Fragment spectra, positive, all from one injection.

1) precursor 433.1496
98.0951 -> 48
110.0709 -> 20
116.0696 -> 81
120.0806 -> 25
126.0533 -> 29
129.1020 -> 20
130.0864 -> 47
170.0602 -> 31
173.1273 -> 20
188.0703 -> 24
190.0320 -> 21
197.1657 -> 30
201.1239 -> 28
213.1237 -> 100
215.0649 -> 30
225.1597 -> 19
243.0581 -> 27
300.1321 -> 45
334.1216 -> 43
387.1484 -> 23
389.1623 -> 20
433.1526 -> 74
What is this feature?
Neutral losses: CO2 to 389.1623. Small ions: 116.0696 C5H10NO2+, 98.0951 C6H12N+. Retention 5.1 min.

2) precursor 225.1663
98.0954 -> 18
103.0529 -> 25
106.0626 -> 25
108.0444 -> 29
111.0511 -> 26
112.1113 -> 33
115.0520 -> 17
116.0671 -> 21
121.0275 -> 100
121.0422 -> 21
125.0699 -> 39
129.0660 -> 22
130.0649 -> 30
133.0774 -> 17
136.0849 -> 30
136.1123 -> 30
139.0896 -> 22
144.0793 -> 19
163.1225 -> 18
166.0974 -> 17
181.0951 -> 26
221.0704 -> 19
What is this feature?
Small ions: 112.1113 C7H14N+, 98.0954 C6H12N+. Retention 5.2 min.

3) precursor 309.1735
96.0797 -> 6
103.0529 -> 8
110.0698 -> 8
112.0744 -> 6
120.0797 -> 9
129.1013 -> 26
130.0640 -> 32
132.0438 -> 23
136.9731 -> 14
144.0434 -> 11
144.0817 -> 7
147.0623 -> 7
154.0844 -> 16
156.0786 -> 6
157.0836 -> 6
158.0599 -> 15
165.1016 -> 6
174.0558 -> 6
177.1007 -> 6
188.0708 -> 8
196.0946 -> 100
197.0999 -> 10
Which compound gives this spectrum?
C14H26N2NaO4+; most likely C14H26N2O4 as [M+Na]+. No structure assigned. This scan alone may not settle the call. Confidence 0.74. Retention 5.9 min.
Annotated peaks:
  120.0797 = C8H10N+
  130.0640 = C9H8N+
  132.0438 = C8H6NO+
  144.0434 = C9H6NO+
  144.0817 = C10H10N+
  158.0599 = C10H8NO+
  165.1016 = C9H13N2O+
  177.1007 = C8H14N2NaO+

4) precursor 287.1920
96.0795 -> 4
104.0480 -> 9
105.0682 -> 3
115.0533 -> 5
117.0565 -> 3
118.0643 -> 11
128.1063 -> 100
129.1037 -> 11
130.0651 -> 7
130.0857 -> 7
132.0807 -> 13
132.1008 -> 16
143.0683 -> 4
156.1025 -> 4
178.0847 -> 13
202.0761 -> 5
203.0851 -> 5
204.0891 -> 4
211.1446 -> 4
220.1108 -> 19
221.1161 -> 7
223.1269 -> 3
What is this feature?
Candidate ion formulas, none certain: C14H27N2O4+, score 0.08. Retention 5.8 min.

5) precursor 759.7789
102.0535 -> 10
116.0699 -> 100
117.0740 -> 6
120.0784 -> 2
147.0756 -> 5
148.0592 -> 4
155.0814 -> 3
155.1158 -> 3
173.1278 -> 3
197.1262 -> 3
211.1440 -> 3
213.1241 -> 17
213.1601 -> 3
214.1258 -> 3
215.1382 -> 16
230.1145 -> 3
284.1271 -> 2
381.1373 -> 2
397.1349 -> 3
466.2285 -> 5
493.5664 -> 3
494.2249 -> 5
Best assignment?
Small ions: 116.0699 C5H10NO2+, 102.0535 C4H8NO2+. Retention 5.0 min.

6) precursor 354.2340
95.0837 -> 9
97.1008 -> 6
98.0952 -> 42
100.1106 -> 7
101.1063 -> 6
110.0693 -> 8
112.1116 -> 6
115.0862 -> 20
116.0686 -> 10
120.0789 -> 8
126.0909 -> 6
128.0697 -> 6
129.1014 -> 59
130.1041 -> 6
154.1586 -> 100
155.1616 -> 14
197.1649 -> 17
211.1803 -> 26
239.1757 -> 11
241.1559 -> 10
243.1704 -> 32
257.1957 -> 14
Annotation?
Small ions: 154.1586 C10H20N+, 116.0686 C5H10NO2+, 115.0862 C5H11N2O+, 112.1116 C7H14N+, 101.1063 C5H13N2+, 100.1106 C6H14N+, 98.0952 C6H12N+, 97.1008 C7H13+. Retention 5.6 min.

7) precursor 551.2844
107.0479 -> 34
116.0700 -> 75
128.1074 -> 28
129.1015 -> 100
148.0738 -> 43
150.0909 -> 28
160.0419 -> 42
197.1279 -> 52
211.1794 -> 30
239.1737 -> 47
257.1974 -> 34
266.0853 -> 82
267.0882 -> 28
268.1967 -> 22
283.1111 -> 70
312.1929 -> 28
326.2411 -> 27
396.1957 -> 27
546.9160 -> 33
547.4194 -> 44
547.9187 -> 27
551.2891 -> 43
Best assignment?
Small ions: 116.0700 C5H10NO2+. Retention 6.0 min.

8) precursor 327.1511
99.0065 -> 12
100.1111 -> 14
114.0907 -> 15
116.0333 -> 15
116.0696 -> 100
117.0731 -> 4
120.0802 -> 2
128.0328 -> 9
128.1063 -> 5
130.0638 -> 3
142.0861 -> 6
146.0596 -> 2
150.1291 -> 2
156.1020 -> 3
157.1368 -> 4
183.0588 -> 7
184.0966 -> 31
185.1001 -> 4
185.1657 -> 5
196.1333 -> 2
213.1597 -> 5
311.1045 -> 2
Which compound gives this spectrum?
Small ions: 116.0696 C5H10NO2+, 116.0333 C4H6NO3+, 100.1111 C6H14N+. Candidate ion formulas, none certain: C15H23N2O6+, score 0.09. Retention 5.3 min.

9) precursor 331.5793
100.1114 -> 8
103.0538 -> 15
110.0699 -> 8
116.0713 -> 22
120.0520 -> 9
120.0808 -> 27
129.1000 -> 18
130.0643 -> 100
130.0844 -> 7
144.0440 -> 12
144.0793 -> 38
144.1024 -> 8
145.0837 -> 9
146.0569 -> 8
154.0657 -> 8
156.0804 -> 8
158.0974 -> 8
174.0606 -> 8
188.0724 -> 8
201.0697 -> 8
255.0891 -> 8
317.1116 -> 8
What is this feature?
Small ions: 116.0713 C5H10NO2+, 100.1114 C6H14N+. Retention 5.7 min.

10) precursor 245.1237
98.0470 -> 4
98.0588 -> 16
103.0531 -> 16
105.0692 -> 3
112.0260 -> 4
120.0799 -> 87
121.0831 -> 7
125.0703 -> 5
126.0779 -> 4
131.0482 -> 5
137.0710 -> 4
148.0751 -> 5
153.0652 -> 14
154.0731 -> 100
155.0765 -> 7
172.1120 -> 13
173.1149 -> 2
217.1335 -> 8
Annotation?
Likely cyclo(L-Phe-D-Pro), O=C1NC(Cc2ccccc2)C(=O)N2CCCC12 or a close isomer (C14H16N2O2, [M+H]+). Likely class: Carboxylic acids and derivatives. Confidence 0.84. Retention 4.6 min.
Annotated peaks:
  98.0588 = C5H8NO+
  103.0531 = C8H7+
  120.0799 = C8H10N+
  125.0703 = C6H9N2O+
  131.0482 = C9H7O+
  137.0710 = C7H9N2O+
  148.0751 = C9H10NO+ loss of C5H7NO
  153.0652 = C7H9N2O2+ loss of C7H8
  172.1120 = C12H14N+ loss of C2H3NO2
  217.1335 = C13H17N2O+ loss of CO
Structure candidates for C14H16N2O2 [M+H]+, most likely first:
  cyclo(L-Phe-D-Pro), O=C1NC(Cc2ccccc2)C(=O)N2CCCC12 (84%)
  none of these (16%)

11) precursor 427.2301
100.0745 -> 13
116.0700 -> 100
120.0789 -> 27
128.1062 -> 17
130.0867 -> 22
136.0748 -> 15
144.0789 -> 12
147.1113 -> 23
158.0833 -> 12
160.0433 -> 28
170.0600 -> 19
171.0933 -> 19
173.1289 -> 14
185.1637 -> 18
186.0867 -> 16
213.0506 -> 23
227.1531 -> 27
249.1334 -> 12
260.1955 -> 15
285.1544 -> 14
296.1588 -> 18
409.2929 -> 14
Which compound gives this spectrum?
Small ions: 116.0700 C5H10NO2+. Retention 5.6 min.

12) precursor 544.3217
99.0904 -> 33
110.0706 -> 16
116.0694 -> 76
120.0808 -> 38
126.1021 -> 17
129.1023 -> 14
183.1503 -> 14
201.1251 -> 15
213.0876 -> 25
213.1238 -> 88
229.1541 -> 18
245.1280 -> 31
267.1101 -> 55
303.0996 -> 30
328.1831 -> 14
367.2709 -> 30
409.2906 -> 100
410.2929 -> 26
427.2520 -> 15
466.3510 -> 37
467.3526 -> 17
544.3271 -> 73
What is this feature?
Small ions: 116.0694 C5H10NO2+, 99.0904 C5H11N2+. Retention 4.8 min.

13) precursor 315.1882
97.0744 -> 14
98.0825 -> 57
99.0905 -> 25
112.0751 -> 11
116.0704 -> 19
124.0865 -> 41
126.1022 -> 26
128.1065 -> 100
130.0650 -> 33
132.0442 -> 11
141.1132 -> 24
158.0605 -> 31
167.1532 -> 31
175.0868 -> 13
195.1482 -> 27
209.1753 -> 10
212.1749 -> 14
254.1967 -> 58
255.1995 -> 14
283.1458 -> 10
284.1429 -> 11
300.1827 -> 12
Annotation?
Small ions: 116.0704 C5H10NO2+, 99.0905 C5H11N2+. Candidate ion formulas, none certain: C15H27N2O5+, score 0.23. Retention 5.4 min.

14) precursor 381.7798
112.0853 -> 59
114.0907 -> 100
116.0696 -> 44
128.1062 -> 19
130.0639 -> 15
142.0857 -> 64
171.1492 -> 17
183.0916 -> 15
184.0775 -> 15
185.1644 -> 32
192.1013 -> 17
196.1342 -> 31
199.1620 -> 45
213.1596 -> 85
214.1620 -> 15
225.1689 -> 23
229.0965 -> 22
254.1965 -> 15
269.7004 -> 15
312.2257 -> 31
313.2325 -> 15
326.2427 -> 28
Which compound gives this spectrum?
Small ions: 116.0696 C5H10NO2+. Retention 5.5 min.

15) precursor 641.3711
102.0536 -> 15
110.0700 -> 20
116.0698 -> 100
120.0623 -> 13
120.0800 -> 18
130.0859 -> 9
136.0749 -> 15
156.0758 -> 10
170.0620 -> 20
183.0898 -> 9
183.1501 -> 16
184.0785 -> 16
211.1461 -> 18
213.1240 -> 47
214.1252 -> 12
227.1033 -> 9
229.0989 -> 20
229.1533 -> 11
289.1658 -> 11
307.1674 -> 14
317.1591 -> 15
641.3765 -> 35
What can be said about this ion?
Small ions: 116.0698 C5H10NO2+, 102.0536 C4H8NO2+. Retention 5.5 min.

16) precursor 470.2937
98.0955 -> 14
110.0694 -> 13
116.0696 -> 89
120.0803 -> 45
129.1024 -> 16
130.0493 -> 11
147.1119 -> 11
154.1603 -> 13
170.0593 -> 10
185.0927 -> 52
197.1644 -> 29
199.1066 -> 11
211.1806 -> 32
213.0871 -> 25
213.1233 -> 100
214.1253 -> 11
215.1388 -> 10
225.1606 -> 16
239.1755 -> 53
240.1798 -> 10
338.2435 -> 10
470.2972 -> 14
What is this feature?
Small ions: 116.0696 C5H10NO2+, 98.0955 C6H12N+. Retention 5.0 min.

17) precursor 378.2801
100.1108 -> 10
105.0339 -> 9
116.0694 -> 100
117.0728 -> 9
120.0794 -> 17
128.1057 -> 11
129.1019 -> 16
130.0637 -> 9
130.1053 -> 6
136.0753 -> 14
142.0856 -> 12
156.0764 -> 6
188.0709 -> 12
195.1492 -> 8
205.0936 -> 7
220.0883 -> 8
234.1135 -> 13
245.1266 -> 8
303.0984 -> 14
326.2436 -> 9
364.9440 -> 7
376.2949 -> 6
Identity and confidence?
Small ions: 116.0694 C5H10NO2+, 100.1108 C6H14N+. Candidate ion formulas, none certain: C19H40NO6+, score 0.11. Retention 6.0 min.

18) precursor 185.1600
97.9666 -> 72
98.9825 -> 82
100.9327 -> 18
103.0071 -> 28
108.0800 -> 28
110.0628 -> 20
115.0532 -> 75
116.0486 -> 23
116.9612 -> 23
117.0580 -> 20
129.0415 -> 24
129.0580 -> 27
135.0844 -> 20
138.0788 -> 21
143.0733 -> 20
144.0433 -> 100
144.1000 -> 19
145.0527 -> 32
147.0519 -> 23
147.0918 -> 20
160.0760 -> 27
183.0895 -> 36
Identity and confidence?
Not annotated. Retention 5.4 min.

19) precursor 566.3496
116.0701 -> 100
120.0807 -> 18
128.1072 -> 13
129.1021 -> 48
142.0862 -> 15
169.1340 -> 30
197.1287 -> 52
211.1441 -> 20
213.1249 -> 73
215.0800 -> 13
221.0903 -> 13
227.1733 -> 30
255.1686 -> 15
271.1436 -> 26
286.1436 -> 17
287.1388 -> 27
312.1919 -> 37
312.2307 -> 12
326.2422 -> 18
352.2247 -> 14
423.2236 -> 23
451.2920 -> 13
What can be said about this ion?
C28H48N5O7+; most likely C28H47N5O7 as [M+H]+. No structure assigned. This scan alone may not settle the call. Confidence 0.85. Retention 6.1 min.
Annotated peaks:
  116.0701 = C5H10NO2+
  120.0807 = C8H10N+
  128.1072 = C7H14NO+
  142.0862 = C7H12NO2+
  169.1340 = C9H17N2O+
  197.1287 = C10H17N2O2+
  211.1441 = C11H19N2O2+
  213.1249 = C15H17O+
  215.0800 = C12H11N2O2+
  221.0903 = C11H13N2O3+
  227.1733 = C12H23N2O2+
  255.1686 = C13H23N2O3+
  286.1436 = C17H20NO3+
  312.2307 = C21H30NO+
  352.2247 = C18H30N3O4+
  451.2920 = C23H39N4O5+

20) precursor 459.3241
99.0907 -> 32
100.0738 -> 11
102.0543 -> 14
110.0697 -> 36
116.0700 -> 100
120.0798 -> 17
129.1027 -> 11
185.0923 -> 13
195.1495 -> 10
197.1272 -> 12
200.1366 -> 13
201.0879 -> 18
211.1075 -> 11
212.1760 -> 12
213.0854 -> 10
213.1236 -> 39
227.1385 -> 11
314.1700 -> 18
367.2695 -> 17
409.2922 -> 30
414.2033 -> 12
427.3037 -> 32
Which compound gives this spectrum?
Small ions: 116.0700 C5H10NO2+, 102.0543 C4H8NO2+, 99.0907 C5H11N2+. Retention 5.1 min.

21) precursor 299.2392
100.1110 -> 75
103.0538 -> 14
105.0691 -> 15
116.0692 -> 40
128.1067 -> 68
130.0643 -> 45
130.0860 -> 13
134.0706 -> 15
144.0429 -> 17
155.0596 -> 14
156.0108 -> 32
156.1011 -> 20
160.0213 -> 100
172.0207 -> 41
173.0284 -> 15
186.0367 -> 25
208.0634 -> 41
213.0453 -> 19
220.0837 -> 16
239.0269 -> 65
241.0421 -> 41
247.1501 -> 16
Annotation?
Small ions: 116.0692 C5H10NO2+, 100.1110 C6H14N+. Retention 5.2 min.

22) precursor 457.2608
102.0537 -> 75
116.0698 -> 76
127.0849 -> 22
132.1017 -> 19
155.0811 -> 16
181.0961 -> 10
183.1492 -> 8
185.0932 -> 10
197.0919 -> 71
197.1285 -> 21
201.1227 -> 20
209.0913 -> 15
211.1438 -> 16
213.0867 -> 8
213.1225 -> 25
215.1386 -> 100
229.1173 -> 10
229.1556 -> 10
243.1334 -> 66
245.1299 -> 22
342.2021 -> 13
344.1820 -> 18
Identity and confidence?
C21H37N4O7+; most likely C21H36N4O7 as [M+H]+. No structure assigned. This scan alone may not settle the call. Confidence 0.89. Retention 4.8 min.
Annotated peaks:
  102.0537 = C4H8NO2+
  116.0698 = C5H10NO2+
  127.0849 = C6H11N2O+
  132.1017 = C6H14NO2+
  155.0811 = C7H11N2O2+
  181.0961 = C9H13N2O2+
  183.1492 = C10H19N2O+
  197.0919 = C9H13N2O3+
  197.1285 = C10H17N2O2+
  201.1227 = C9H17N2O3+
  209.0913 = C10H13N2O3+
  211.1438 = C11H19N2O2+
  213.0867 = C9H13N2O4+
  213.1225 = C10H17N2O3+
  215.1386 = C10H19N2O3+
  229.1173 = C10H17N2O4+
  243.1334 = C11H19N2O4+
  342.2021 = C16H28N3O5+

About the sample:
Organism: Photorhabdus or Xenorhabdus
Instrument: impact
Study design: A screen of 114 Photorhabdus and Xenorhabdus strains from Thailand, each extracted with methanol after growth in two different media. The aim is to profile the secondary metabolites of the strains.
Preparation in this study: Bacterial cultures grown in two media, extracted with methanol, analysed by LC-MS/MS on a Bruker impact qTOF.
Extract: methanol
Material: bacterial culture extract
Method: Bruker impact qTOF LC-MS/MS
Title: PhotoXeno Thai screen
Tags: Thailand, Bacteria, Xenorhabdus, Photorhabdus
